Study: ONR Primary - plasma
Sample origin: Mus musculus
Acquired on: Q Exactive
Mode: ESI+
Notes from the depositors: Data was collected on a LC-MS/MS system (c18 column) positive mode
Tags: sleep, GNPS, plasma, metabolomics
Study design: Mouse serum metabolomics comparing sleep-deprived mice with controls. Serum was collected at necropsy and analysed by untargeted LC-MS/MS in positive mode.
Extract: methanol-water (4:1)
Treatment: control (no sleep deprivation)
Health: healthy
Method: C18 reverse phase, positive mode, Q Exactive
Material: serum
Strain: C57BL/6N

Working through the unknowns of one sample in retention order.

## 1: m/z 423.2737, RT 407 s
340.2235:100[C19H32O5+•] 277.2156:95[C18H29O2+] 85.0284:91[C4H5O2+] 81.0701:86[C6H9+] 95.0856:77[C7H11+] 358.2339:63 67.0545:48[C5H7+] 107.0855:47[C8H11+] 109.1013:46[C8H13+] 121.1011:44[C9H13+] 69.0339:42[C4H5O+] 93.0699:41[C7H9+] 133.1014:37[C10H13+] 323.1665:36 135.1168:34[C10H15+] 147.1169:33[C11H15+] 381.2508:31 79.0544:30[C6H7+] 161.1321:29[C12H17+] 105.0700:28[C8H9+] 383.2043:27 119.0854:27[C9H11+] 83.0857:26[C6H11+] 69.0701:25[C5H9+] 149.1326:25[C11H17+] 322.2138:25[C19H30O4+•] 57.0704:25[C4H9+] 71.0858:25[C5H11+] 151.1119:24[C10H15O+] 89.0598:24 133.0859:16 83.0493:15[C5H7O+] 97.0647:15[C6H9O+] 55.0546:14[C4H7+] 339.2207:13 231.2116:13[C17H27+]
Result: Ion formula probably C24H39O6+. (p = 0.86)

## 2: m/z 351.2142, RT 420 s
167.0314:100[C6H8NaO4+] 57.0703:88[C4H9+] 95.0855:85[C7H11+] 71.0858:77[C5H11+] 164.9845:70 81.0700:45[C6H9+] 301.1454:40 85.1013:36[C6H13+] 109.1011:35[C8H13+] 285.2419:29 123.0417:28[C5H8NaO2+] 67.0545:27[C5H7+] 69.0701:26[C5H9+] 146.9738:24 97.1012:19[C7H13+] 123.1165:18[C9H15+] 83.0856:17[C6H11+] 211.2056:16[C14H27O+] 239.0222:16 319.1562:15 351.2155:14[C18H32NaO5+ precursor] 221.0107:14 188.0002:13 333.2791:12 111.1168:11[C8H15+] 55.0547:10[C4H7+] 121.1011:9[C9H13+] 135.1166:8[C10H15+] 285.1722:8 324.1623:7 302.1481:7 286.2454:7 96.0889:6 137.1324:6[C10H17+] 93.0697:6[C7H9+] 107.0854:6[C8H11+]
Result: Ion C18H32NaO5+, likely [M+Na]+ of C18H32O5; structure open. Another ion of the same compound would help confirm this. (p = 0.79)

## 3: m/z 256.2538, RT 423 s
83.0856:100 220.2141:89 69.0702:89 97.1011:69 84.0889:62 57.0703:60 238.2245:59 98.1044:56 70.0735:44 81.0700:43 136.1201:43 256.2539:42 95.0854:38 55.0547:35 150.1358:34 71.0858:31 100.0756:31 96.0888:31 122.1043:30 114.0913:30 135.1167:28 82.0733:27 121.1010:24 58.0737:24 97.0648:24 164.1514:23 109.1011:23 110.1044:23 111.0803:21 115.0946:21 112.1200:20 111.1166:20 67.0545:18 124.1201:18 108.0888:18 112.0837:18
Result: Fragments with one fitting formula: 55.0547 C4H7+. No confident formula. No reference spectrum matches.

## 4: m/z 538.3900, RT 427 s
184.0733:100[C5H15NO4P+] 104.1069:44[C5H14NO+] 86.0965:12[C5H12N+] 124.9998:6[C2H6O4P+] 538.3905:5[C27H57NO7P+ precursor] 60.0812:4[C3H10N+] 89.0597:4 185.0768:2
Result: A weak lead: LPC 19:0, C27H56NO7P, [M+H]+. (p = 0.56)

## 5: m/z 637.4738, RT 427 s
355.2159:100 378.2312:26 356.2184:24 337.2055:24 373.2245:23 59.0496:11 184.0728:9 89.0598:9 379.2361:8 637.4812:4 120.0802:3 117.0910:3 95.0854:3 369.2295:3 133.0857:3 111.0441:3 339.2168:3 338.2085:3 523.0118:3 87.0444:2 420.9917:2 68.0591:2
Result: Fragments with one fitting formula: 89.0598 C4H9O2+, 59.0496 C3H7O+. No confident formula. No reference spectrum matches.

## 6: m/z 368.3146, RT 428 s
81.0701:100[C6H9+] 95.0856:94[C7H11+] 57.0704:88[C4H9+] 226.1797:73[C13H24NO2+] 351.2887:64[C22H39O3+ (NH3 lost)] 83.0856:58[C6H11+] 67.0545:54[C5H7+] 333.2787:52[C22H37O2+ (H2O + NH3 lost)] 109.1014:45[C8H13+] 121.1013:42[C9H13+] 69.0702:42[C5H9+] 71.0858:42[C5H11+] 107.0858:36[C8H11+] 93.0700:36[C7H9+] 97.1011:33[C7H13+] 123.1169:31[C9H15+] 135.1168:30[C10H15+] 327.0775:29 180.1744:25[C12H22N+] 225.1857:24[C14H25O2+] 163.1480:24[C12H19+] 149.1325:24[C11H17+] 175.1480:21[C13H19+] 147.1167:20[C11H15+] 55.0547:19[C4H7+] 133.1012:12[C10H13+] 105.0701:11[C8H9+] 127.1115:11[C8H15O+] 161.1325:10[C12H17+] 119.0858:9[C9H11+] 79.0542:9[C6H7+] 189.1644:7[C14H21+] 137.1322:7[C10H17+] 141.1274:7[C9H17O+] 181.1586:7[C12H21O+] 111.1168:6[C8H15+]
Result: Ion C22H42NO3+, likely [M+H]+ of C22H41NO3; structure open. (p = 0.75)

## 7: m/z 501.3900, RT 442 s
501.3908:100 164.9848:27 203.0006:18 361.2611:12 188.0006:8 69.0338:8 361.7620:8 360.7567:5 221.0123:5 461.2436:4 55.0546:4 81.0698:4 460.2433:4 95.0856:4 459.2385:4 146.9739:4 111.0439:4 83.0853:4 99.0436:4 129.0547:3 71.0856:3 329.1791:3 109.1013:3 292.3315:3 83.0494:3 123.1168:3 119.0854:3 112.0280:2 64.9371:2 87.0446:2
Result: Fragments with one fitting formula: 129.0547 C6H9O3+, 123.1168 C9H15+, 119.0854 C9H11+, 109.1013 C8H13+, 95.0856 C7H11+, 87.0446 C4H7O2+, 83.0853 C6H11+, 83.0494 C5H7O+, 81.0698 C6H9+, 71.0856 C5H11+, 69.0338 C4H5O+, 55.0546 C4H7+. No confident formula. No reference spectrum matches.

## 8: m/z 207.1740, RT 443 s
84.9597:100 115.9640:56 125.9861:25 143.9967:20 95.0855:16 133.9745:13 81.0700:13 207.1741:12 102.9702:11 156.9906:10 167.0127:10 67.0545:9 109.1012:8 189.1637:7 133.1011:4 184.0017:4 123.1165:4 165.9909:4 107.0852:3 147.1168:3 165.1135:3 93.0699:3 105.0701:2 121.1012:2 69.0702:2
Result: Ion formula C14H23O+; adduct and structure open. Another ion of the same compound would help confirm this. Some main peaks are unassigned, so the spectrum may be mixed.

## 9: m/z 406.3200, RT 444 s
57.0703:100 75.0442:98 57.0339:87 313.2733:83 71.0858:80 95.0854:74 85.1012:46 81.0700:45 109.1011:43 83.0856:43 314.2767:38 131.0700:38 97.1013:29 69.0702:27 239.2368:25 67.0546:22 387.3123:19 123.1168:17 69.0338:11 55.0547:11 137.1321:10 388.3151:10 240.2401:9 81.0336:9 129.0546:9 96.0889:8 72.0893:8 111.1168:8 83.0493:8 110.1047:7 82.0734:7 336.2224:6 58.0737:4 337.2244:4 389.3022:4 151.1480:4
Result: Fragments with one fitting formula: 137.1321 C10H17+, 129.0546 C6H9O3+, 123.1168 C9H15+, 111.1168 C8H15+, 109.1011 C8H13+, 97.1013 C7H13+, 95.0854 C7H11+, 85.1012 C6H13+, 83.0856 C6H11+, 83.0493 C5H7O+, 81.0700 C6H9+, 81.0336 C5H5O+, 75.0442 C3H7O2+, 71.0858 C5H11+, 69.0702 C5H9+, 69.0338 C4H5O+, 67.0546 C5H7+, 57.0703 C4H9+, 57.0339 C3H5O+, 55.0547 C4H7+. No confident formula. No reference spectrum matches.

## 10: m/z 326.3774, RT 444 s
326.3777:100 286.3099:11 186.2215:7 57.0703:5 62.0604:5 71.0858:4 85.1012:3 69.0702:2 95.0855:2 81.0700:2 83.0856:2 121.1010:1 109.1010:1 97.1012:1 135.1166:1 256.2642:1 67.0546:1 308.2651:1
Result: Fragments with one fitting formula: 121.1010 C9H13+, 109.1010 C8H13+, 97.1012 C7H13+, 95.0855 C7H11+, 85.1012 C6H13+, 83.0856 C6H11+, 81.0700 C6H9+, 71.0858 C5H11+, 69.0702 C5H9+, 67.0546 C5H7+, 62.0604 C2H8NO+, 57.0703 C4H9+. No confident formula. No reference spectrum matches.

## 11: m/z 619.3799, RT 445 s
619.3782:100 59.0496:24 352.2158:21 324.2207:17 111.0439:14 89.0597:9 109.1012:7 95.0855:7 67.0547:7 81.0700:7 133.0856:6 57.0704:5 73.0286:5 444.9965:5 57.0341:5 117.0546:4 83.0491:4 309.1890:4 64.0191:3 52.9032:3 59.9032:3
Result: Fragments with one fitting formula: 117.0546 C5H9O3+, 111.0439 C6H7O2+, 109.1012 C8H13+, 95.0855 C7H11+, 89.0597 C4H9O2+, 83.0491 C5H7O+, 81.0700 C6H9+, 73.0286 C3H5O2+, 67.0547 C5H7+, 59.0496 C3H7O+, 57.0704 C4H9+, 57.0341 C3H5O+. Often a marker: 89.0597 (polyethylene glycol unit); isomers are possible. No confident formula. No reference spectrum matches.

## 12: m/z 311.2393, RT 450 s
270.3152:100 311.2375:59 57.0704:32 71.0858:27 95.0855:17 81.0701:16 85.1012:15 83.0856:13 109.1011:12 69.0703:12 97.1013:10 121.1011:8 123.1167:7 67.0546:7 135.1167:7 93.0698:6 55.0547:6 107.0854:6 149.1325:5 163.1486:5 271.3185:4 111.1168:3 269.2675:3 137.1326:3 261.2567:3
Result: Fragments with one fitting formula: 149.1325 C11H17+, 135.1167 C10H15+, 123.1167 C9H15+, 121.1011 C9H13+, 109.1011 C8H13+, 107.0854 C8H11+, 97.1013 C7H13+, 95.0855 C7H11+, 93.0698 C7H9+, 85.1012 C6H13+, 83.0856 C6H11+, 81.0701 C6H9+, 71.0858 C5H11+, 69.0703 C5H9+, 67.0546 C5H7+, 57.0704 C4H9+, 55.0547 C4H7+. No confident formula. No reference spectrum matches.

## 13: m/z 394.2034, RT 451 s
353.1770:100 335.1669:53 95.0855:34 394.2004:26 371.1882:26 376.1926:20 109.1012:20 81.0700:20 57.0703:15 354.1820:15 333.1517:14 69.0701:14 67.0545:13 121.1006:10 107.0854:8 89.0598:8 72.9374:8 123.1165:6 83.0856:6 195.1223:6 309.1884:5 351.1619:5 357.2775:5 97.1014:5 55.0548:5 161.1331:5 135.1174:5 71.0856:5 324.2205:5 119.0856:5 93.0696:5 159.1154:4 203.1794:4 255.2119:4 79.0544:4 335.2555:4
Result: Losses from the precursor: H2O to 376.1926. Fragments with one fitting formula: 161.1331 C12H17+, 123.1165 C9H15+, 121.1006 C9H13+, 109.1012 C8H13+, 107.0854 C8H11+, 97.1014 C7H13+, 95.0855 C7H11+, 89.0598 C4H9O2+, 83.0856 C6H11+, 81.0700 C6H9+, 69.0701 C5H9+, 67.0545 C5H7+, 57.0703 C4H9+, 55.0548 C4H7+. Candidate ion formulas, none certain: C21H32NO4S+, score 0.26. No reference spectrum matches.

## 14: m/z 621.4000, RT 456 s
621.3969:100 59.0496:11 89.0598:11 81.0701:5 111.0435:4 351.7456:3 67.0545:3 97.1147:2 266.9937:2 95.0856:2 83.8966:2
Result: Candidate ion formulas, none certain: C35H57O9+, score 0.68. If right, neutral C35H56O9, [M+H]+. If C35H57O9+: main product ions: 111.0435 C6H7O2+, 95.0856 C7H11+, 81.0701 C6H9+, 67.0545 C5H7+, 59.0496 C3H7O+. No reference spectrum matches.

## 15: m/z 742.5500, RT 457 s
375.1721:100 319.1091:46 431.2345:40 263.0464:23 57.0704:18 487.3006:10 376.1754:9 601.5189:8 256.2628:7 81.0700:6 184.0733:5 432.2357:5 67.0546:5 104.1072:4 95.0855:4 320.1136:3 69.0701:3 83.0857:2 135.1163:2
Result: Fragments with one fitting formula: 81.0700 C6H9+, 57.0704 C4H9+. No confident formula. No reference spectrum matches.
